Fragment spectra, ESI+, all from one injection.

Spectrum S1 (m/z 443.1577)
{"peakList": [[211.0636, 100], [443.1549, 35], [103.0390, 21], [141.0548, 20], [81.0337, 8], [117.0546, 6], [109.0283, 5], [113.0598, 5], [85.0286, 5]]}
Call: Ranked ion formulas (unconfirmed): C20H28ClN2O7+ (90% of fragment height). Small ions: 141.0548 C7H9O3+, 117.0546 C5H9O3+, 113.0598 C6H9O2+, 109.0283 C6H5O2+, 103.0390 C4H7O3+, 85.0286 C4H5O2+, 81.0337 C5H5O+. Elutes at 136 s.

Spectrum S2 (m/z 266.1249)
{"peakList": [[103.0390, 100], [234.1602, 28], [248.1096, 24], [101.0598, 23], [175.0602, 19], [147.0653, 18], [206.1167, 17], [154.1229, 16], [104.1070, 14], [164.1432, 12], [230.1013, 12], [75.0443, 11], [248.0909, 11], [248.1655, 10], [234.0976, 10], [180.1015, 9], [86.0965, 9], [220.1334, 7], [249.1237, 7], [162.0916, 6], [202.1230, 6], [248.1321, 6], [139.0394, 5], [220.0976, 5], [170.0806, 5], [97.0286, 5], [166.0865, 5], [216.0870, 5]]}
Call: Best ion formula, uncertain: C10H20NO7+. A better scan would help confirm this. (p = 0.53). Elutes at 39 s.
Peak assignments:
- 234.0976 = C9H16NO6+
- 216.0870 = C9H14NO5+
- 175.0602 = C7H11O5+
- 170.0806 = C8H12NO3+
- 166.0865 = C9H12NO2+
- 154.1229 = C9H16NO+
- 147.0653 = C6H11O4+
- 139.0394 = C7H7O3+
- 104.1070 = C5H14NO+
- 103.0390 = C4H7O3+
- 101.0598 = C5H9O2+
- 97.0286 = C5H5O2+
- 86.0965 = C5H12N+
- 75.0443 = C3H7O2+

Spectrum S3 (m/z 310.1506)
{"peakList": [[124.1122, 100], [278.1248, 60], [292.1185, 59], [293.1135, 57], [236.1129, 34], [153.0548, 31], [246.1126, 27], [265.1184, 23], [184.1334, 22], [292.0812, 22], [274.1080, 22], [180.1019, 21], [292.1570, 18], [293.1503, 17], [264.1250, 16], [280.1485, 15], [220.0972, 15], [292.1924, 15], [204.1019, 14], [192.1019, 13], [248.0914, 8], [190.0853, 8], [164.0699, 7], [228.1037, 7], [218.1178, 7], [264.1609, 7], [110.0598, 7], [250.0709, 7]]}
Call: Losses from the precursor: CH4O to 278.1248. Small ions: 110.0598 C6H8NO+. Elutes at 141 s.

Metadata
Source given for the study: environmental samples
Mass spectrometer: Q Exactive
Preparation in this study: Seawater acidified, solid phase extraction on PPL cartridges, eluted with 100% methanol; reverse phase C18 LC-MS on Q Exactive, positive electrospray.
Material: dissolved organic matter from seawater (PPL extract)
Extract: solid phase extraction (PPL), methanol
Method: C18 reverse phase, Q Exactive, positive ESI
Dataset: Lab ETNP 2017 and 2018
